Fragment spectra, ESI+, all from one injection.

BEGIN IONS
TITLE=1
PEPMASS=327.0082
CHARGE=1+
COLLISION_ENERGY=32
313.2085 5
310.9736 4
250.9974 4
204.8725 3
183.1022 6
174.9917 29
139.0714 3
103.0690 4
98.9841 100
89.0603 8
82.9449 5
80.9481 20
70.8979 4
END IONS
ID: Best ion formula, uncertain: C9H19Cl3O4P+. This spectrum alone may not be enough to confirm it. Estimated probability 0.82. The spectrum may be mixed. It comes off at 922 s.

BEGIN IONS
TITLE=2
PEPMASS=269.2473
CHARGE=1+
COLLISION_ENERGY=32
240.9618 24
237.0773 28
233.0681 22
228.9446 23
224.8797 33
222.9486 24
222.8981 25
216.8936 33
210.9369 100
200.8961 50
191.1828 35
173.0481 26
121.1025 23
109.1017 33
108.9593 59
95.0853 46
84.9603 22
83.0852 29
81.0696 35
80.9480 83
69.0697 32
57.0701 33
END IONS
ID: Best ion formula, uncertain: C17H33O2+. This scan alone may not settle the call. Much of the strong signal is not assigned to this ion. The spectrum may be mixed. It comes off at 922 s.

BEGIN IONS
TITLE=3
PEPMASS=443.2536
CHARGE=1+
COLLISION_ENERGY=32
443.2528 100 precursor
177.0278 1
176.9924 14 C3H7NaO5P+
80.9482 1
END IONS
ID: Best ion formula, uncertain: C21H41NaO6P+. Likely class: Glycerophospholipids. Estimated probability 0.81. It comes off at 923 s.

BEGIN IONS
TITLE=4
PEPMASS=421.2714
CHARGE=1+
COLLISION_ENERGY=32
267.2695 6
155.0327 2
155.0106 100 C3H8O5P+
123.1164 4
111.1172 4 C8H15+
109.1015 7 C8H13+
98.9843 23 H4O4P+
97.1012 7 C7H13+
95.0856 12 C7H11+
85.1012 8 C6H13+
83.0855 5 C6H11+
81.0699 7 C6H9+
71.0856 12 C5H11+
69.0699 3
67.0542 4
57.0703 12 C4H9+
END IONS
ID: Best ion formula, uncertain: C21H42O6P+. Estimated probability 0.74. It comes off at 923 s.
Ranked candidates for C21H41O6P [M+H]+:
CPA(18:0/0:0), CCCCCCCCCCCCCCCCCC(=O)OCC1COP(=O)(O)O1 (0.41)
none of these (0.59)

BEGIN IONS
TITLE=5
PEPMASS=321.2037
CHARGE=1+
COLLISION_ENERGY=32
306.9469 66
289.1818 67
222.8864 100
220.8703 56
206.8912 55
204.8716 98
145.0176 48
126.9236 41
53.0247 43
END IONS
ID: Best ion formula, uncertain: C17H30NaO4+. Another ion of the same compound would help confirm this. The spectrum may be mixed. It comes off at 924 s.

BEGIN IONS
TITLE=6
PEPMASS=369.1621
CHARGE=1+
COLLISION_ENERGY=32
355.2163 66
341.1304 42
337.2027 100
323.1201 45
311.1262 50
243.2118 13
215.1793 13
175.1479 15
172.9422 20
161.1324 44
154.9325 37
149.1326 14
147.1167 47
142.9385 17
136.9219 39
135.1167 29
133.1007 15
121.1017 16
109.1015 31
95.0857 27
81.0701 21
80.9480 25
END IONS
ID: Precursor loses C2H4 to 341.1304, C2H6O to 323.1201. By mass alone: 161.1324 C12H17+, 149.1326 C11H17+, 147.1167 C11H15+, 135.1167 C10H15+, 121.1017 C9H13+, 109.1015 C8H13+, 95.0857 C7H11+, 81.0701 C6H9+. The spectrum may be mixed. It comes off at 926 s.

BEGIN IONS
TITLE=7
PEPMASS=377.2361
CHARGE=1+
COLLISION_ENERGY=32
359.2177 2
349.4101 4
348.4066 3
345.2074 3
296.9554 3
191.0374 14 C7H11O4S+
137.0264 8 C4H9O3S+
123.0115 4 C3H7O3S+
119.0163 100 C4H7O2S+
105.0006 56 C3H5O2S+
99.1167 2
87.0444 11 C4H7O2+
85.1012 11 C6H13+
80.9486 2
77.0053 5 C2H5OS+
73.0285 26 C3H5O2+
71.0857 15 C5H11+
57.0702 17 C4H9+
55.0182 4
END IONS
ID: Ion C19H37O5S+, likely [M+H]+ of C19H36O5S; structure open. Likely class: Carboxylic acids and derivatives. Estimated probability 0.89. It comes off at 928 s.

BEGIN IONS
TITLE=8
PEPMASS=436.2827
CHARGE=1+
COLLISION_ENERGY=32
436.2881 23
393.2358 28
307.8011 17
291.8070 22
282.2775 35
264.2705 14
239.2345 12
203.8832 13
185.0795 12
184.0745 100 C5H15NO4P+
155.0109 67 C3H8O5P+
86.0968 12 C5H12N+
80.9481 15
END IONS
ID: A weak lead: LPE 16:0, C21H44NO7P, [M+H-H2O]+. This scan alone may not settle the call. Estimated probability 0.68. It comes off at 942 s.

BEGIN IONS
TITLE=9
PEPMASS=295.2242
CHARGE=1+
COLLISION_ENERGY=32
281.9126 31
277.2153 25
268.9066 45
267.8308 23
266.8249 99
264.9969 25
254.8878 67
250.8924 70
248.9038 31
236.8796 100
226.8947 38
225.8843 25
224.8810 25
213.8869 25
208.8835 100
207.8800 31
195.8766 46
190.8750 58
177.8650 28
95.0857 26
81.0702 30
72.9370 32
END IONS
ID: Best ion formula, uncertain: C16H32NaO3+. Possibly formed in the source. The spectrum may be mixed. It comes off at 942 s.

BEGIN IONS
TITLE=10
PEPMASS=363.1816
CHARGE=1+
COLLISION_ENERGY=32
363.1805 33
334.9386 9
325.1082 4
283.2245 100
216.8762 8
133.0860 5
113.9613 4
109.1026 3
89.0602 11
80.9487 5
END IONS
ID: Precursor loses SO3 to 283.2245. By mass alone: 133.0860 C6H13O3+, 89.0602 C4H9O2+. The spectrum may be mixed. It comes off at 948 s.

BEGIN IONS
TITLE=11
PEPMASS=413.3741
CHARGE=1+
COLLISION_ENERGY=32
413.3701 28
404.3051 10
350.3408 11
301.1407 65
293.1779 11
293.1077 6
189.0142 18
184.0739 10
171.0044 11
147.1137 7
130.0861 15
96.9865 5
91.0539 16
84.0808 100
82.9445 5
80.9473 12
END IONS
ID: [M+H]+ of C24H48N2O3; probably Lys-C18:0, CCCCCCCCCCCCCCCCCC(=O)NC(CCCCN)C(=O)O or a near isomer. The spectrum may be mixed. It comes off at 949 s.

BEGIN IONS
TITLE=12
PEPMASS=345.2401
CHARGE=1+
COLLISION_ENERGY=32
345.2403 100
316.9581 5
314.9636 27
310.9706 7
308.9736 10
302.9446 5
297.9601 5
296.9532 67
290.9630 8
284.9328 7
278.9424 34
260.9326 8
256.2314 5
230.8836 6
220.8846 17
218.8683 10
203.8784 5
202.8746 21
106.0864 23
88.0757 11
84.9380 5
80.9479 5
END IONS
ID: By mass alone: 106.0864 C4H12NO2+, 88.0757 C4H10NO+. The spectrum may be mixed. It comes off at 950 s.

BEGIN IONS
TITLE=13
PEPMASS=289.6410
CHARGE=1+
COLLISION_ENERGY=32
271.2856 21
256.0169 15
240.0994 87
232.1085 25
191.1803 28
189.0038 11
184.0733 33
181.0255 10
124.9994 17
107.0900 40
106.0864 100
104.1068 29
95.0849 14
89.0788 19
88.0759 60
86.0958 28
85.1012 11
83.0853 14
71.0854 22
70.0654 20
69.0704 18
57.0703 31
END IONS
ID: By mass alone: 88.0759 C4H10NO+, 85.1012 C6H13+, 83.0853 C6H11+, 71.0854 C5H11+, 70.0654 C4H8N+, 69.0704 C5H9+, 57.0703 C4H9+. The spectrum may be mixed. It comes off at 951 s.

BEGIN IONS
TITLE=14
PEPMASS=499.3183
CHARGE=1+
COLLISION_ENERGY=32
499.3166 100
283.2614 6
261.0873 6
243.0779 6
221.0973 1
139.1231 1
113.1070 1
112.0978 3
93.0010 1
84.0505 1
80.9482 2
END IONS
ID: The ion is C24H48N2NaO5S+. Another ion of the same compound would help confirm this. It comes off at 952 s.

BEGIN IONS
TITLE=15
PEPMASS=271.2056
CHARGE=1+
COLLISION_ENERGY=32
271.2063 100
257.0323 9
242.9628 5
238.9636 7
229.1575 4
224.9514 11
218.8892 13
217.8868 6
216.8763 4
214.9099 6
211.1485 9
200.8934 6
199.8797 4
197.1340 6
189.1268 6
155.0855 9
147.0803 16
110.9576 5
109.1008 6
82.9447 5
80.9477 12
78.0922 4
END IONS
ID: Best ion formula, uncertain: C19H27O+. This spectrum alone may not be enough to confirm it. It comes off at 955 s.

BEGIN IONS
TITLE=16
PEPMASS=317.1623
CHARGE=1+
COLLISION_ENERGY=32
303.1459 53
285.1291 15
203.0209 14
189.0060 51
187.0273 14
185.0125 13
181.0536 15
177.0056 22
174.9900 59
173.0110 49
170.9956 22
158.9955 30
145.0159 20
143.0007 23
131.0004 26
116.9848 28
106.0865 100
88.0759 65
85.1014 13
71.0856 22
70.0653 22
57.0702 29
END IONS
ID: By mass alone: 106.0865 C4H12NO2+, 88.0759 C4H10NO+, 85.1014 C6H13+, 71.0856 C5H11+, 70.0653 C4H8N+, 57.0702 C4H9+. Ranked ion formulas (unconfirmed): C14H26N2O4P+ (83% of fragment height). The spectrum may be mixed. It comes off at 957 s.

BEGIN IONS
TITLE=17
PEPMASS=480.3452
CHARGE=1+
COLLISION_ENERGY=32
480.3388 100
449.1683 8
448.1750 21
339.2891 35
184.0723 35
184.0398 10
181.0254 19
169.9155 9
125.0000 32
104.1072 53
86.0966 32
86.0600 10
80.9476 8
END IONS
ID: By mass alone: 104.1072 C5H14NO+, 86.0966 C5H12N+, 86.0600 C4H8NO+. It comes off at 959 s.

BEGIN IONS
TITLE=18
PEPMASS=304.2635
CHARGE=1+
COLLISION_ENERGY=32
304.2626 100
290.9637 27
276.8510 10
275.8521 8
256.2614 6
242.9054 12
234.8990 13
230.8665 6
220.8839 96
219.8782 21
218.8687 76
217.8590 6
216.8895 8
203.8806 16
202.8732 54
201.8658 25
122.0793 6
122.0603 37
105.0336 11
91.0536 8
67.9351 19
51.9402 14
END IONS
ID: Best ion formula, uncertain: C20H34NO+. Another ion of the same compound would help confirm this. Much of the strong signal is not assigned to this ion. The spectrum may be mixed. It comes off at 959 s.

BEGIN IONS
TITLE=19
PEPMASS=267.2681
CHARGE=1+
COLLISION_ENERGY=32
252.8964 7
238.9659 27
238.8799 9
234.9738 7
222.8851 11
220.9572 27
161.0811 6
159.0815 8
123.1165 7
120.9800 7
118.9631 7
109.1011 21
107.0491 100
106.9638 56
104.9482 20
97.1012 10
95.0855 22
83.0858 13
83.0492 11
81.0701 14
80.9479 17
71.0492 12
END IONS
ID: Best ion formula, uncertain: C18H35O+. The spectrum may be mixed. It comes off at 960 s.

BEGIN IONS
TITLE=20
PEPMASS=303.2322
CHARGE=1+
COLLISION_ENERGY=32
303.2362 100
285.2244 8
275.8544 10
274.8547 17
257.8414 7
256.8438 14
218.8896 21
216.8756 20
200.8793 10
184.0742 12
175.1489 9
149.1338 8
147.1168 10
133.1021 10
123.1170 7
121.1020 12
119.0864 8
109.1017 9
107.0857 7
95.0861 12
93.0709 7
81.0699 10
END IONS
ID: By mass alone: 147.1168 C11H15+, 123.1170 C9H15+, 109.1017 C8H13+, 107.0857 C8H11+, 95.0861 C7H11+, 81.0699 C6H9+. It comes off at 962 s.

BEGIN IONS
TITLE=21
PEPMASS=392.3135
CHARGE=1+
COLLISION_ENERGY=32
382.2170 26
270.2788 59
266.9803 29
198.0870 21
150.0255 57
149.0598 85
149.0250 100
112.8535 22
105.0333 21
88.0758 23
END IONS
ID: By mass alone: 105.0333 C7H5O+, 88.0758 C4H10NO+. It comes off at 964 s.

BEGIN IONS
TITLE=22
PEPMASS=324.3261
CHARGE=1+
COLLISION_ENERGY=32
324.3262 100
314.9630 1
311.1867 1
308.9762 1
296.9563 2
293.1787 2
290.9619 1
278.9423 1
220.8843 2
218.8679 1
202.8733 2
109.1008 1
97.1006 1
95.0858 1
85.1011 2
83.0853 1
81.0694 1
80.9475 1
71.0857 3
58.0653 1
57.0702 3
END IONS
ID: Best ion formula, uncertain: C21H42NO+. Possibly formed in the source. The spectrum may be mixed. It comes off at 968 s.

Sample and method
Species: Homo sapiens
MS platform: Thermo Q Exactive HF-X Orbitrap
Preparation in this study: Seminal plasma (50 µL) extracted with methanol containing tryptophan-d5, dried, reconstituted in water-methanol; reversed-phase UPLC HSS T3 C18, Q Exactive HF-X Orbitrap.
Material: seminal plasma
Clinical group: low semen quality
Birth outcome: Not-live birth
Sample: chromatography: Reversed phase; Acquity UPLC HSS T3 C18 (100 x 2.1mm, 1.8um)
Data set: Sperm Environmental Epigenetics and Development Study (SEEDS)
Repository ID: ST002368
